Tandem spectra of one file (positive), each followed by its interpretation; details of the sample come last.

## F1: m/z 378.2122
79.0544   158 <C6H7+> | 83.0492   129 <C5H7O+> | 85.0649   334 <C5H9O+> | 87.0442   167 <C4H7O2+> | 95.0492   176 <C6H7O+> | 95.0854   209 <C7H11+> | 97.0649   964 <C6H9O+> | 99.0441   999 <C5H7O2+> | 101.0598   339 <C5H9O2+> | 109.0647   119 <C7H9O+> | 111.0805   236 <C7H11O+> | 113.0597   428 <C6H9O2+> | 115.0756   238 <C6H11O2+> | 123.0802   255 <C8H11O+> | 131.0704   179 <C6H11O3+> | 135.0552   424 | 136.0591   198 | 141.0911   247 <C8H13O2+>
Annotation?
Tentative composition C17H32NO8+. Retention time: 9.8 min.

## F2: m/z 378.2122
79.0544   144 <C6H7+> | 83.0493   191 <C5H7O+> | 85.0649   505 <C5H9O+> | 93.0699   146 <C7H9+> | 95.0492   180 <C6H7O+> | 95.0855   270 <C7H11+> | 97.0648   999 <C6H9O+> | 99.0441   888 <C5H7O2+> | 101.0596   403 <C5H9O2+> | 109.0649   162 <C7H9O+> | 111.0805   326 <C7H11O+> | 113.0598   442 <C6H9O2+> | 115.0754   394 <C6H11O2+> | 123.0804   459 <C8H11O+> | 131.0701   178 <C6H11O3+> | 141.0910   390 <C8H13O2+> | 142.0991   182 | 337.1054   606
Identity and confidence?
Tentative composition C17H32NO8+. Retention time: 9.9 min.
Ranked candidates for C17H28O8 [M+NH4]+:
C(OCC(COCC1CO1)(COCC1CO1)COCC1CO1)C1CO1: 23%
something else: 77%

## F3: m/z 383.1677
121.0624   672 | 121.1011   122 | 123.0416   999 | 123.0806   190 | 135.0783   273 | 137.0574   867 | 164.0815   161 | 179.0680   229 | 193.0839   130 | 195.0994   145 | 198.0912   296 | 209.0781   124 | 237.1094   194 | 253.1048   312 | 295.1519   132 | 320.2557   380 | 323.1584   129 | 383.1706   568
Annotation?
Neutral losses: C6H10O4 to 237.1094. Small ions: 164.0815 C8H10N3O+, 123.0806 C8H11O+, 121.1011 C9H13+. Ranked ion formulas (unconfirmed): C17H28NaO8+ (score 0.22, explains 77%). Retention time: 10.0 min.

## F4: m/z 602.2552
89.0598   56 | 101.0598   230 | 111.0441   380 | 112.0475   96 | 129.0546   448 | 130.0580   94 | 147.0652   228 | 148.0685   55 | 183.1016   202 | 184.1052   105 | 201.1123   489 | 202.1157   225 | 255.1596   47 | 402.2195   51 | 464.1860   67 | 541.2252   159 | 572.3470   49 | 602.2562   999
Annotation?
Small ions: 147.0652 C6H11O4+, 129.0546 C6H9O3+, 111.0441 C6H7O2+, 101.0598 C5H9O2+, 89.0598 C4H9O2+. Retention time: 10.2 min.

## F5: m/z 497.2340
123.0415   35 | 352.1443   36 <C23H18N3O+> | 427.1942   20 | 437.1766   28 <C30H21N4+ (C3H8O lost)> | 453.1707   41 <C30H21N4O+ (C3H8 lost)> | 454.1787   133 <C30H22N4O+•> | 455.1868   614 <C30H23N4O+ (C3H6 lost)> | 497.2339   999 <C33H29N4O+ precursor>
Which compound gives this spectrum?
Tentative composition C33H29N4O+. Retention time: 10.3 min.

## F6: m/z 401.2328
89.0599   491 | 121.0648   505 <C8H9O+> | 121.1012   238 <C9H13+> | 122.0684   311 | 123.0418   358 | 133.0860   208 | 137.0579   201 | 165.0913   312 <C10H13O2+> | 166.0949   271 | 271.1533   587 <C14H23O5+> | 272.1579   812 | 281.2273   242 <C21H29+> | 283.2632   223 | 284.2672   999 | 309.2215   318 <C22H29O+ (C2H4O4 lost)> | 327.2316   631 <C22H31O2+ (C2H2O3 lost)> | 355.2274   491 <C23H31O3+ (CH2O2 lost)> | 360.1487   345
What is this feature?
Tentative composition C24H33O5+. Retention time: 10.5 min.

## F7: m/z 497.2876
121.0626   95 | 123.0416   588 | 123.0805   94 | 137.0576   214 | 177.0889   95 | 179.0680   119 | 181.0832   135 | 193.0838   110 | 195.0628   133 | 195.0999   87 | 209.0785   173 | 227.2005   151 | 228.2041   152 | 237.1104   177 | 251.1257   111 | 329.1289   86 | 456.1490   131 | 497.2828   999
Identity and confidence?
Small ions: 123.0805 C8H11O+. Ranked ion formulas (unconfirmed): C28H42NaO6+ (score 0.23, explains 78%). Retention time: 10.6 min.

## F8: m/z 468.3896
89.0598   999 | 133.0859   674 | 177.1122   220 | 195.1227   48 <C8H19O5+> | 239.1490   45 <C10H23O6+> | 283.1752   738 <C12H27O7+>
Which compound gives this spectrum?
Likely formula C24H50O7 ([M+NH4]+, ion C24H54NO7+). Retention time: 10.6 min.
Ranked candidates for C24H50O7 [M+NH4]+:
Hexaethylene glycol monododecyl ether, CCCCCCCCCCCCOCCOCCOCCOCCOCCOCCO: 38%
CCCCCCCCCCC(C)OCCOCCOCCOCCOCCOCCO (in silico): 5%
something else: 57%

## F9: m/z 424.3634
85.1013   73 <C6H13+> | 89.0598   999 | 107.0701   34 | 133.0860   799 | 151.0965   80 <C6H15O4+> | 177.1123   159 | 195.1224   63 <C8H19O5+> | 239.1491   964 <C10H23O6+> | 357.1475   35 | 407.3385   69
What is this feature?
[M+NH4]+ of C22H46O6; probably Laureth-5, CCCCCCCCCCCCOCCOCCOCCOCCOCCO or a near isomer. Likely class: Organooxygen compounds. Retention time: 10.7 min.
Ranked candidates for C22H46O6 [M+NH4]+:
Laureth-5, CCCCCCCCCCCCOCCOCCOCCOCCOCCO: 80%
something else: 20%

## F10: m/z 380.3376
85.1014   35 | 89.0598   819 | 107.0704   76 <C4H11O3+> | 133.0860   471 | 151.0966   75 <C6H15O4+> | 177.1123   101 | 195.1229   999 <C8H19O5+> | 363.3109   44 <C20H43O5+ (NH3 lost)>
Best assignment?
[M+NH4]+ of C20H42O5; a weak lead is 3,6,9,12-Tetraoxatetracosan-1-ol, CCCCCCCCCCCCOCCOCCOCCOCCO or something close to it. Retention time: 10.9 min.
Ranked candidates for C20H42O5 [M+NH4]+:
3,6,9,12-Tetraoxatetracosan-1-ol, CCCCCCCCCCCCOCCOCCOCCOCCO: 69%
2-[2-[2-(2-dodecan-2-yloxyethoxy)ethoxy]ethoxy]ethanol, CCCCCCCCCCC(C)OCCOCCOCCOCCO: 9%
2-[2-[2-(2-dodecan-3-yloxyethoxy)ethoxy]ethoxy]ethanol, CCCCCCCCCC(CC)OCCOCCOCCOCCO: 6%
something else: 16%

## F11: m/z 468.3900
85.1013   202 <C6H13+> | 89.0599   999 | 97.0650   31 | 97.1014   49 <C7H13+> | 99.1170   39 | 111.1168   36 | 117.0912   43 <C6H13O2+> | 123.0415   39 | 133.0860   562 | 177.1125   195 | 227.1998   53 <C14H27O2+> | 257.2481   98 <C16H33O2+> | 283.1757   153 <C12H27O7+> | 451.3637   225 <C24H51O7+ (NH3 lost)>
Identity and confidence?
Likely formula C24H50O7 ([M+NH4]+, ion C24H54NO7+). Retention time: 10.9 min.
Ranked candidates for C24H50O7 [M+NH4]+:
Hexaethylene glycol monododecyl ether, CCCCCCCCCCCCOCCOCCOCCOCCOCCOCCO: 38%
CCCCCCCCCCC(C)OCCOCCOCCOCCOCCOCCO (in silico): 5%
something else: 57%

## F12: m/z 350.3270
85.1014   222 <C6H13+> | 89.0599   712 | 107.0705   49 <C4H11O3+> | 133.0860   139 | 151.0967   999 <C6H15O4+> | 333.3007   83 <C19H41O4+ (NH3 lost)>
What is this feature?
[M+NH4]+ of C19H40O4; a weak lead is 2-[2-(2-tridecoxyethoxy)ethoxy]ethanol, CCCCCCCCCCCCCOCCOCCOCCO or something close to it. Retention time: 11.0 min.
Ranked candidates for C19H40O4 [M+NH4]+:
2-[2-(2-tridecoxyethoxy)ethoxy]ethanol, CCCCCCCCCCCCCOCCOCCOCCO: 56%
something else: 44%

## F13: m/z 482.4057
85.1014   157 <C6H13+> | 89.0599   999 | 95.0854   59 <C7H11+> | 97.0648   60 <C6H9O+> | 101.0599   39 | 109.0646   44 <C7H9O+> | 123.0803   43 <C8H11O+> | 133.0860   682 | 169.0474   75 | 177.1124   176 | 213.1853   82 <C13H25O2+> | 214.1880   86 | 227.2007   169 <C14H27O2+> | 269.0999   123 | 270.1031   56 | 283.1755   373 <C12H27O7+> | 382.2276   68 | 465.3807   122
What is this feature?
Likely formula C25H52O7 ([M+NH4]+, ion C25H56NO7+). Retention time: 11.0 min.
Ranked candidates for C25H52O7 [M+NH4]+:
CCCCCCCCCCCCCOCCOCCOCCOCCOCCOCCO: 13%
CCCCCCCCCCCC(C)OCCOCCOCCOCCOCCOCCO (in silico): 7%
something else: 80%

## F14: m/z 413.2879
83.0857   59 <C6H11+> | 95.0856   84 <C7H11+> | 97.0650   52 <C6H9O+> | 109.1012   100 <C8H13+> | 121.0629   48 <C6H10NaO+> | 123.0417   325 <C5H8NaO2+> | 123.1171   60 <C9H15+> | 135.1170   53 <C10H15+> | 137.0576   108 <C6H10NaO2+> | 137.0966   48 <C9H13O+> | 197.0781   65 <C8H14NaO4+> | 209.0785   351 | 223.0943   177 | 237.1117   60 | 283.1147   121 | 371.1629   117 | 372.1667   666 | 413.2860   999 <C21H42NaO6+ precursor>
Best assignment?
The ion is C21H42NaO6+. This ion alone may not settle the call. Retention time: 11.0 min.

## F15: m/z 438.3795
81.0700   178 <C6H9+> | 85.1014   209 <C6H13+> | 89.0598   999 | 95.0855   281 <C7H11+> | 97.0650   697 <C6H9O+> | 99.0440   406 <C5H7O2+> | 99.0803   179 <C6H11O+> | 101.0597   256 <C5H9O2+> | 109.0650   182 <C7H9O+> | 109.1012   227 <C8H13+> | 113.0597   272 <C6H9O2+> | 115.0753   182 <C6H11O2+> | 123.0414   157 | 123.0801   355 <C8H11O+> | 133.0862   622 | 239.1492   511 <C10H23O6+> | 371.1613   358 | 421.3513   164
Best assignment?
Likely formula C23H48O6 ([M+NH4]+, ion C23H52NO6+). A better scan would help confirm this. Retention time: 11.2 min.
Ranked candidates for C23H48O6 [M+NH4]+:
2-[2-[2-[2-(2-tridecoxyethoxy)ethoxy]ethoxy]ethoxy]ethanol, CCCCCCCCCCCCCOCCOCCOCCOCCOCCO: 17%
CCCCCCCCCCCC(C)OCCOCCOCCOCCOCCO (in silico): 4%
something else: 79%

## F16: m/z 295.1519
109.1013   41 <C8H13+> | 123.0418   301 <C5H8NaO2+> | 123.0804   63 <C8H11O+> | 137.0572   84 <C6H10NaO2+> | 179.0681   429 <C8H12NaO3+> | 181.0834   43 <C8H14NaO3+> | 195.0995   439 <C9H16NaO3+> | 207.0992   70 <C10H16NaO3+ (C4H8O2 lost)> | 221.1149   34 | 237.1101   999 <C11H18NaO4+ (C3H6O lost)> | 295.1519   863 <C14H24NaO5+ precursor>
Identity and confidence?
Likely formula C14H24O5 ([M+Na]+, ion C14H24NaO5+). Retention time: 11.2 min.

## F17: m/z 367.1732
95.0857   119 <C7H11+> | 109.1013   119 <C8H13+> | 121.0627   175 <C6H10NaO+> | 123.0418   980 <C5H8NaO2+> | 123.0807   115 <C8H11O+> | 137.0575   767 <C6H10NaO2+> | 179.0680   369 <C8H12NaO3+> | 181.0838   119 <C8H14NaO3+> | 193.0841   325 <C9H14NaO3+> | 195.0995   219 <C9H16NaO3+> | 209.0789   152 <C9H14NaO4+> | 237.1101   999 <C11H18NaO4+> | 249.1107   122 <C12H18NaO4+> | 265.1415   116 <C13H22NaO4+> | 293.1360   231 <C14H22NaO5+ (C3H6O2 lost)> | 309.1313   214 <C14H22NaO6+ (C3H6O lost)> | 309.1678   247 <C15H26NaO5+ (C2H2O2 lost)> | 367.1725   973 <C17H28NaO7+ precursor>
What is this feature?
Likely formula C17H28O7 ([M+Na]+, ion C17H28NaO7+). Retention time: 11.2 min.

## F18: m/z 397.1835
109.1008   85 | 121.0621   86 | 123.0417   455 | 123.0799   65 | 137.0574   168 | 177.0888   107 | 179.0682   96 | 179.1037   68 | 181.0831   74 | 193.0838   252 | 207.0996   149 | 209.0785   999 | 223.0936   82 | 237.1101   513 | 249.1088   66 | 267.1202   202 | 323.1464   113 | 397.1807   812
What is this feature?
Small ions: 109.1008 C8H13+. Ranked ion formulas (unconfirmed): C18H30NaO8+ (score 0.31, explains 80%). Retention time: 11.2 min.

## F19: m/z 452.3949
85.1013   60 <C6H13+> | 89.0598   999 | 97.0649   34 | 99.0441   36 | 133.0859   687 | 151.0966   61 <C6H15O4+> | 177.1122   106 | 195.1225   51 <C8H19O5+> | 239.1490   779 <C10H23O6+>
What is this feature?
[M+NH4]+ of C24H50O6; probably CCCCCCCCCCCCCCOCCOCCOCCOCCOCCO or a near isomer. Likely class: Organooxygen compounds. Retention time: 11.3 min.
Ranked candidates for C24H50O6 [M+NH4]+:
CCCCCCCCCCCCCCOCCOCCOCCOCCOCCO: 74%
something else: 26%

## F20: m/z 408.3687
85.1013   85 <C6H13+> | 89.0598   862 | 97.0649   36 | 107.0704   86 <C4H11O3+> | 133.0860   465 | 151.0966   95 <C6H15O4+> | 177.1120   87 | 195.1228   999 <C8H19O5+> | 391.3416   35
Identity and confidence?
[M+NH4]+ of C22H46O5; a weak lead is 2-[2-[2-(2-tetradecoxyethoxy)ethoxy]ethoxy]ethanol, CCCCCCCCCCCCCCOCCOCCOCCOCCO or something close to it. Retention time: 11.3 min.
Ranked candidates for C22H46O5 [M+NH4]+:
2-[2-[2-(2-tetradecoxyethoxy)ethoxy]ethoxy]ethanol, CCCCCCCCCCCCCCOCCOCCOCCOCCO: 63%
something else: 37%

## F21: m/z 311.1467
97.0650   57 <C6H9O+> | 121.0625   77 <C6H10NaO+> | 123.0417   485 <C5H8NaO2+> | 123.0803   68 <C8H11O+> | 125.0211   92 <C4H6NaO3+> | 137.0573   171 <C6H10NaO2+> | 175.0346   55 | 179.0679   155 <C8H12NaO3+> | 181.0837   301 <C8H14NaO3+> | 193.0836   185 <C9H14NaO3+> | 195.0987   60 <C9H16NaO3+> | 223.0942   71 <C10H16NaO4+ (C4H8O2 lost)> | 237.1099   487 <C11H18NaO4+ (C3H6O2 lost)> | 251.1256   48 <C12H20NaO4+ (C2H4O2 lost)> | 253.1053   98 <C11H18NaO5+ (C3H6O lost)> | 253.1415   73 <C12H22NaO4+ (C2H2O2 lost)> | 270.2791   97 | 311.1463   999 <C14H24NaO6+ precursor>
What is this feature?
Likely formula C14H24O6 ([M+Na]+, ion C14H24NaO6+). Retention time: 11.4 min.

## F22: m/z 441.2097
121.0622   146 <C6H10NaO+> | 123.0416   999 <C5H8NaO2+> | 137.0574   309 <C6H10NaO2+> | 177.0885   129 <C9H14NaO2+> | 179.0678   228 <C8H12NaO3+> | 181.0835   214 <C8H14NaO3+> | 193.0837   230 <C9H14NaO3+> | 195.0993   125 <C9H16NaO3+> | 197.0786   175 <C8H14NaO4+> | 209.0792   137 <C9H14NaO4+> | 211.0944   112 <C9H16NaO4+> | 235.1311   98 <C12H20NaO3+> | 237.1100   435 <C11H18NaO4+> | 251.1255   308 <C12H20NaO4+> | 253.1056   155 <C11H18NaO5+> | 293.1363   123 <C14H22NaO5+> | 311.1466   259 <C14H24NaO6+> | 373.1613   506
What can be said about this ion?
Likely formula C20H34O9 ([M+Na]+, ion C20H34NaO9+). Retention time: 11.4 min.

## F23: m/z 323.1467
109.1013   12 <C8H13+> | 123.0416   53 <C5H8NaO2+> | 137.0576   19 <C6H10NaO2+> | 177.0887   41 <C9H14NaO2+> | 179.0681   15 <C8H12NaO3+> | 191.0680   23 <C9H12NaO3+> | 193.0836   56 <C9H14NaO3+> | 209.0788   54 <C9H14NaO4+> | 219.0997   24 <C11H16NaO3+> | 223.0941   14 <C10H16NaO4+> | 235.1304   112 <C12H20NaO3+ (C3H4O3 lost)> | 237.1096   23 <C11H18NaO4+ (C4H6O2 lost)> | 249.1104   19 <C12H18NaO4+ (C3H6O2 lost)> | 263.1263   15 <C13H20NaO4+ (C2H4O2 lost)> | 265.1048   271 <C12H18NaO5+ (C3H6O lost)> | 277.1413   25 <C14H22NaO4+ (CH2O2 lost)> | 305.1353   12 <C15H22NaO5+ (H2O lost)> | 323.1469   999 <C15H24NaO6+ precursor>
Which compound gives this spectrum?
Likely formula C15H24O6 ([M+Na]+, ion C15H24NaO6+). Retention time: 11.5 min.

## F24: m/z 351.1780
95.0855   26 | 109.1012   35 <C8H13+> | 123.0417   164 <C5H8NaO2+> | 123.0804   30 | 179.0678   103 <C8H12NaO3+> | 193.0837   66 <C9H14NaO3+> | 233.1153   69 <C12H18NaO3+> | 235.0943   284 <C11H16NaO4+> | 235.1317   26 | 237.1102   110 <C11H18NaO4+> | 251.1252   45 <C12H20NaO4+> | 263.1264   25 | 277.1417   26 | 291.1192   26 | 291.1566   53 <C15H24NaO4+ (C2H4O2 lost)> | 293.1360   827 <C14H22NaO5+ (C3H6O lost)> | 293.1689   29 | 351.1779   999 <C17H28NaO6+ precursor>
Which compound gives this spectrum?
Likely formula C17H28O6 ([M+Na]+, ion C17H28NaO6+). Retention time: 11.5 min.

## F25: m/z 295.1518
90.9767   262 | 123.0417   327 <C5H8NaO2+> | 123.0804   36 | 137.0574   68 <C6H10NaO2+> | 158.9642   121 | 179.0679   486 <C8H12NaO3+> | 181.0837   43 <C8H14NaO3+> | 195.0992   444 <C9H16NaO3+> | 207.0995   41 <C10H16NaO3+ (C4H8O2 lost)> | 221.1152   45 <C11H18NaO3+ (C3H6O2 lost)> | 237.1098   999 <C11H18NaO4+ (C3H6O lost)> | 295.1517   891 <C14H24NaO5+ precursor>
Annotation?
Tentative composition C14H24NaO5+. Retention time: 11.5 min.

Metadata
Source given for the study: environmental samples
Mass spectrometer: Q Exactive
Extract: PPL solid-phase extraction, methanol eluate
Setting: dark incubation experiment
Material: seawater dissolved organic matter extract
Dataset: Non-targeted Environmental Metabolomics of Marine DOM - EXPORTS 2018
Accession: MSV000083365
